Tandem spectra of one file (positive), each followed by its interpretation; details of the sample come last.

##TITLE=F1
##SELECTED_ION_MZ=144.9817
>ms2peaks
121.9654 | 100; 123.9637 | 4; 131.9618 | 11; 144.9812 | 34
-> Likely inorganic or metal-containing ion. It comes off at 11.0 min.

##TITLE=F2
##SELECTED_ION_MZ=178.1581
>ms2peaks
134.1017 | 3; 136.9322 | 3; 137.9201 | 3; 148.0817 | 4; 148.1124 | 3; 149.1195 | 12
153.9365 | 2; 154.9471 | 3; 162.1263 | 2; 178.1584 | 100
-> By mass alone: 148.1124 C10H14N+. It comes off at 11.1 min.

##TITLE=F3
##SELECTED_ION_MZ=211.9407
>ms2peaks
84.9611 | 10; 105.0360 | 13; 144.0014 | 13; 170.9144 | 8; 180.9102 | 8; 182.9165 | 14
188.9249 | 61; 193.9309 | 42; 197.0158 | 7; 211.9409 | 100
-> Likely inorganic or metal-containing ion. It comes off at 11.1 min.

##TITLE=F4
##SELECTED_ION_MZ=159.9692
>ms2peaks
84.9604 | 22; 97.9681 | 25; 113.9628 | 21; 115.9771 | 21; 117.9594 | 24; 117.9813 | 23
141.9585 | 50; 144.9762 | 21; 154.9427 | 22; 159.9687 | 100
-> Likely inorganic or metal-containing ion. It comes off at 11.1 min.

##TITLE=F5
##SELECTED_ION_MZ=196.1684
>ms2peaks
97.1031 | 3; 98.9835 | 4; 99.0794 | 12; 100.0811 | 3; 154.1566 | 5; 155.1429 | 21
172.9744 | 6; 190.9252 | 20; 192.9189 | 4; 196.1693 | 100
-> Best ion formula, uncertain: C12H22NO+. It comes off at 11.1 min.

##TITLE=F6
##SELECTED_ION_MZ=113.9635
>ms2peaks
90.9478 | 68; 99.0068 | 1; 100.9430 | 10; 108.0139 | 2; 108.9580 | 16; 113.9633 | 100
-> Likely inorganic or metal-containing ion. It comes off at 11.1 min.

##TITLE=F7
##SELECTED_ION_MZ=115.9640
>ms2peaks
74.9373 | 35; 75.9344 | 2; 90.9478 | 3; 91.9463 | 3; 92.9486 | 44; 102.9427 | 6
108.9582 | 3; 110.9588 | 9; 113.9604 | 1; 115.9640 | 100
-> Likely inorganic or metal-containing ion. It comes off at 11.1 min.

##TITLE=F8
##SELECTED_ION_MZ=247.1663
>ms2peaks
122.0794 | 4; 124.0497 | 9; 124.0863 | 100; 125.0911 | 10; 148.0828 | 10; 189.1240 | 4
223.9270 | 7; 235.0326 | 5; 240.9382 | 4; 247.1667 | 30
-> Composition C12H19N6+; not identified further. A better scan would help confirm this. It comes off at 11.1 min.
Peaks:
- 124.0863: C6H10N3+
- 247.1667: C12H19N6+ (precursor)

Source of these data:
Organism or sample type: Homo sapiens
Acquired on: maXis
Material: feces
Dataset: Danone fermentation study
